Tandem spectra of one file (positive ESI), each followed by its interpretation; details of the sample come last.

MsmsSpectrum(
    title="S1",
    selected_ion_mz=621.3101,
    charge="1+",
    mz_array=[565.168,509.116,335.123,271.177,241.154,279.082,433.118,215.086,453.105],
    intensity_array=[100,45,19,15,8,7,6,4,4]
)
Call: The ion is C33H51O7P2+. This scan alone may not settle the call. Some main peaks are unassigned, so the spectrum may be mixed. Observed at 845 s.

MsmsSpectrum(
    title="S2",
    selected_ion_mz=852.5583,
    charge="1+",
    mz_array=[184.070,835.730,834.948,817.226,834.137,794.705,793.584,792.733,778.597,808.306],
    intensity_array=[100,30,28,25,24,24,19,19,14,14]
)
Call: Ion formula probably C43H83NO13P+. Another ion of the same compound would help confirm this. Observed at 902 s.

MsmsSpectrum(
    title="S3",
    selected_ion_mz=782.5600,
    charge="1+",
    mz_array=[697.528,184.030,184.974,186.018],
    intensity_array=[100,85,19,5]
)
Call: Ion formula probably C44H79NO8P+. What was isolated is the M+2 isotope of that ion. Observed at 971 s.

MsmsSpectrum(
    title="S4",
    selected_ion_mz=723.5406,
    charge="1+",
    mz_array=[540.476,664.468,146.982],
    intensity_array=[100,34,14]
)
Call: Fragment formulas: 664.468 C36H68NNaO6P+, 146.982 C2H5NaO4P+. A weak lead: SM 34:2;O2, C39H77N2O6P, [M+Na]+. Observed at 981 s.

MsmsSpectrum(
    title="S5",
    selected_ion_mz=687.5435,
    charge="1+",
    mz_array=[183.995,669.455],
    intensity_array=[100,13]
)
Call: The ion is C38H76N2O6P+. This scan alone may not settle the call. Observed at 922 s.

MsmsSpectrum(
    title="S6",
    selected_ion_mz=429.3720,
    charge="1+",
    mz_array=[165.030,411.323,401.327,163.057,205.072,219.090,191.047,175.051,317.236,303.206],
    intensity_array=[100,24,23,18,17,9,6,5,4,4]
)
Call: The ion is C29H49O2+. This scan alone may not settle the call. Some main peaks are unassigned, so the spectrum may be mixed. Observed at 951 s.

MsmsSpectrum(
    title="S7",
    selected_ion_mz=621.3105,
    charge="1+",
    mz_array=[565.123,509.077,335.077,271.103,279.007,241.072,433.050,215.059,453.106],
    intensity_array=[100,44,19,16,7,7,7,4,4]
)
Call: The ion is C33H51O7P2+. This scan alone may not settle the call. Some main peaks are unassigned, so the spectrum may be mixed. Observed at 877 s.

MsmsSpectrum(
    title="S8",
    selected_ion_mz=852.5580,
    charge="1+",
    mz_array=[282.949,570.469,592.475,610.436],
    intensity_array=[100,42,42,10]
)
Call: Probably PI 34:2, C43H79O13P, as [M+NH4]+. Another ion of the same compound would help confirm this. Observed at 931 s.

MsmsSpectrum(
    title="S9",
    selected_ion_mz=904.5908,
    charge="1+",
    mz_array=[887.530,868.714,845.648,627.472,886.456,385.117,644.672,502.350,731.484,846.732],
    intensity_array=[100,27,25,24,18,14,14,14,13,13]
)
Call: Ion formula probably C47H87NO13P+. Some main peaks are unassigned, so the spectrum may be mixed. Observed at 1012 s.

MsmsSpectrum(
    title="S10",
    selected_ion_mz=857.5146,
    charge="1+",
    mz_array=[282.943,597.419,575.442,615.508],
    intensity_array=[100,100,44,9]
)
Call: Ion formula probably C43H79NaO13P+. This scan alone may not settle the call. Observed at 912 s.

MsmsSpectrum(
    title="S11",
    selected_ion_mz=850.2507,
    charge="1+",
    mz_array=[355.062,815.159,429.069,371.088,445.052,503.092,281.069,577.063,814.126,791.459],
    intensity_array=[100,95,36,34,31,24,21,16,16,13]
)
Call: Reads as siloxane background ion. This scan alone may not settle the call. Observed at 942 s.

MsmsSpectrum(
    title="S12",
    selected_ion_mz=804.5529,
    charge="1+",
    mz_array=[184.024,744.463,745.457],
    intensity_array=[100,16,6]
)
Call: Probably PC 38:7, C46H78NO8P, as [M+H]+. This scan alone may not settle the call. Observed at 998 s.

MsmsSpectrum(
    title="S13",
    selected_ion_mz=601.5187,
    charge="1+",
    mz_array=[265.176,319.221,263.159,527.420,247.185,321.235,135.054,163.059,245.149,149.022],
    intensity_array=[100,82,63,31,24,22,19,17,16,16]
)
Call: Ion formula probably C39H69O4+. This scan alone may not settle the call. Some main peaks are unassigned, so the spectrum may be mixed. Observed at 921 s.

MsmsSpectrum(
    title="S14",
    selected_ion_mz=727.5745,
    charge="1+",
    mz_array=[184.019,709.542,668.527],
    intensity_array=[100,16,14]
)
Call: Ion C41H80N2O6P+, likely [M+H]+ of C41H79N2O6P; structure open. This scan alone may not settle the call. Observed at 1030 s.

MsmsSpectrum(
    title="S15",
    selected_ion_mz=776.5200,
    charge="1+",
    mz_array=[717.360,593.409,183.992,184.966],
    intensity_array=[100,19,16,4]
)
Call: The ion is C42H76NNaO8P+. This scan alone may not settle the call. Some main peaks are unassigned, so the spectrum may be mixed. Observed at 998 s.

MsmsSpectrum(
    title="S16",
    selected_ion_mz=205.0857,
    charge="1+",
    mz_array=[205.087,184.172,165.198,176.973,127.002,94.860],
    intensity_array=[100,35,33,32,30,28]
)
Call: Ion formula probably C12H13O3+. Observed at 851 s.

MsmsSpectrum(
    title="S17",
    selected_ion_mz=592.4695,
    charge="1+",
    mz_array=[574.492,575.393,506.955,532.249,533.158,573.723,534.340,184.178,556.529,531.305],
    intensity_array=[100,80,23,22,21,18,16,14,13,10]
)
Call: The ion is C32H67NO6P+. This scan alone may not settle the call. Some main peaks are unassigned, so the spectrum may be mixed. Observed at 885 s.

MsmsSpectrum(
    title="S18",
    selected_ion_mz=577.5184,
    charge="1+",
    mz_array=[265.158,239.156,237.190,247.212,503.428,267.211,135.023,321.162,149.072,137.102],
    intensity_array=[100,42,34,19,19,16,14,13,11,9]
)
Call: The ion is C37H69O4+. This scan alone may not settle the call. Observed at 1005 s.

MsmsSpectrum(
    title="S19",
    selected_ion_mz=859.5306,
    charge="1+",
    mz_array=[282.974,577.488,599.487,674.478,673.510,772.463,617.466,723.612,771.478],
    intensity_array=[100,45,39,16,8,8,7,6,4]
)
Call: Ion formula probably C45H80O13P+. This scan alone may not settle the call. Observed at 1000 s.

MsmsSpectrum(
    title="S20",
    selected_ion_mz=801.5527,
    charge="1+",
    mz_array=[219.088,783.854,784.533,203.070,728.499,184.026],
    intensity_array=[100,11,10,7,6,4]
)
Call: [M+NH4]+ of C48H69N3O6; a weak lead is Irganox 3114, CC(C)(C)c1cc(Cn2c(=O)n(Cc3cc(C(C)(C)C)c(O)c(C(C)(C)C)c3)c(=O)n(Cc3cc(C(C)(C)C)c(O)c(C(C)(C)C)c3)c2=O)cc(C(C)(C)C)c1O or something close to it. This scan alone may not settle the call. Observed at 867 s.
Ranked candidates for C48H69N3O6 [M+NH4]+: 31% Irganox 3114, CC(C)(C)c1cc(Cn2c(=O)n(Cc3cc(C(C)(C)C)c(O)c(C(C)(C)C)c3)c(=O)n(Cc3cc(C(C)(C)C)c(O)c(C(C)(C)C)c3)c2=O)cc(C(C)(C)C)c1O; 69% none of these

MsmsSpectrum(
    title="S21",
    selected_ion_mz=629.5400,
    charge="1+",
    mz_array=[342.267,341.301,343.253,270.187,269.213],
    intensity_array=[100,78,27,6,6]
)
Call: Ion formula probably C41H71O4+. What was isolated is the M+2 isotope of that ion. Observed at 1016 s.

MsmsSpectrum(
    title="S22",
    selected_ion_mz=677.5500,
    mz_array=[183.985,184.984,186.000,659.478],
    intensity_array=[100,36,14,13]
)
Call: Reads as inorganic or metal-containing ion. Observed at 968 s.

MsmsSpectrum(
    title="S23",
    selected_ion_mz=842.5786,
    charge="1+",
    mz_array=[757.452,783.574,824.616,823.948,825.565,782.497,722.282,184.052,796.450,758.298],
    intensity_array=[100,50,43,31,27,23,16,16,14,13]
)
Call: Ion formula probably C50H76N5O6+. Another ion of the same compound would help confirm this. Some main peaks are unassigned, so the spectrum may be mixed. Observed at 866 s.

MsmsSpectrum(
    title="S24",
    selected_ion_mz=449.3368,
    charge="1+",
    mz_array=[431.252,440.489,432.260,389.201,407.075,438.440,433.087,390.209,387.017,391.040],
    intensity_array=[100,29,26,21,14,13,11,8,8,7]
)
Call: Ion formula probably C26H45N2O4+. This scan alone may not settle the call. Some main peaks are unassigned, so the spectrum may be mixed. Observed at 873 s.

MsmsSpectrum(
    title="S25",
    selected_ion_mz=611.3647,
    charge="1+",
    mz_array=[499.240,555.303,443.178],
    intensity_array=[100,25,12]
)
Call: Assigned ions: 555.303 C36H44O3P+, 499.240 C32H36O3P+, 443.178 C28H28O3P+. Ion formula probably C40H52O3P+. Likely class: Benzene and substituted derivatives. Observed at 987 s.
Ranked candidates for C40H51O3P [M+H]+: 10% CC(C)(C)c1ccc(OP(Oc2ccc(-c3ccccc3)cc2)Oc2ccc(C(C)(C)C)cc2C(C)(C)C)c(C(C)(C)C)c1 (in silico); 90% none of these

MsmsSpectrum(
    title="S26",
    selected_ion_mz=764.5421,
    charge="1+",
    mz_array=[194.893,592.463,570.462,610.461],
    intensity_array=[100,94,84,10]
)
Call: Ion formula probably C40H79NO10P+. This scan alone may not settle the call. Observed at 957 s.

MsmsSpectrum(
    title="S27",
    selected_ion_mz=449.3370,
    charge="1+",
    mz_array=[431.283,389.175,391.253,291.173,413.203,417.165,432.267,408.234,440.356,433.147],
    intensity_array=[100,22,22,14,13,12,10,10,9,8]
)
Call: The ion is C26H45N2O4+. This scan alone may not settle the call. Some main peaks are unassigned, so the spectrum may be mixed. Observed at 908 s.

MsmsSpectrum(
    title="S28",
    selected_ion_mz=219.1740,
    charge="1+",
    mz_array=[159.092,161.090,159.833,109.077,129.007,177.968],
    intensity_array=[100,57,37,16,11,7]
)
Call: Ion formula probably C15H23O+. This scan alone may not settle the call. Some main peaks are unassigned, so the spectrum may be mixed. Observed at 857 s.

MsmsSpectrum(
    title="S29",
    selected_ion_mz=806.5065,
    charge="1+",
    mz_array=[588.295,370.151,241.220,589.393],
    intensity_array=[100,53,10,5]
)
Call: Ion C48H69N3NaO6+, likely [M+Na]+ of C48H69N3O6; structure open. Likely class: Benzene and substituted derivatives. This scan alone may not settle the call. Observed at 850 s.
Ranked candidates for C48H69N3O6 [M+Na]+: 30% Irganox 3114, CC(C)(C)c1cc(Cn2c(=O)n(Cc3cc(C(C)(C)C)c(O)c(C(C)(C)C)c3)c(=O)n(Cc3cc(C(C)(C)C)c(O)c(C(C)(C)C)c3)c2=O)cc(C(C)(C)C)c1O; 70% none of these

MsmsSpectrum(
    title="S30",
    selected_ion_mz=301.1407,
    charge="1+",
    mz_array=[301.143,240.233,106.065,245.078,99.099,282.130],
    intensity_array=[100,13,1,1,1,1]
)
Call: Ion formula probably C16H22NaO4+. Observed at 945 s.

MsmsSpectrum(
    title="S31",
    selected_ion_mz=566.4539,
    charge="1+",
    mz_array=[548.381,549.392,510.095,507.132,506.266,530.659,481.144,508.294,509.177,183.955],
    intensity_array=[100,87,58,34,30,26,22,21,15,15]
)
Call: The ion is C30H65NO6P+. This scan alone may not settle the call. Some main peaks are unassigned, so the spectrum may be mixed. Observed at 886 s.

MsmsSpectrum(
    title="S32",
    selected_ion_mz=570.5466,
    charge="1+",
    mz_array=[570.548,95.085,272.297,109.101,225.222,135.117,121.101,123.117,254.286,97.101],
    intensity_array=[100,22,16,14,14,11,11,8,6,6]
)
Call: Fragments with one fitting formula: 135.117 C10H15+, 109.101 C8H13+, 95.085 C7H11+. Observed at 956 s.

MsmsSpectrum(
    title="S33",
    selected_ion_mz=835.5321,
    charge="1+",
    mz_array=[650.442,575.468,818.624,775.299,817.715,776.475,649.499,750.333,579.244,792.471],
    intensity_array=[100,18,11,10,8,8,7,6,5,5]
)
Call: Ion formula probably C48H76NaO10+. This scan alone may not settle the call. Observed at 909 s.

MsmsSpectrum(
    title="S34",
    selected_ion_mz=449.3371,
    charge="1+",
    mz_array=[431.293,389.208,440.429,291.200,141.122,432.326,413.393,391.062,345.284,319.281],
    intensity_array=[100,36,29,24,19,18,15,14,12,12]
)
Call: Ion formula probably C26H45N2O4+. This scan alone may not settle the call. Some main peaks are unassigned, so the spectrum may be mixed. Observed at 933 s.

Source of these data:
Source: Homo sapiens
Acquired on: LTQ Velos ETD
Material: blood plasma
Clinical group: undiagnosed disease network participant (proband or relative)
Method: LC-MS/MS lipidomics, positive mode
Project: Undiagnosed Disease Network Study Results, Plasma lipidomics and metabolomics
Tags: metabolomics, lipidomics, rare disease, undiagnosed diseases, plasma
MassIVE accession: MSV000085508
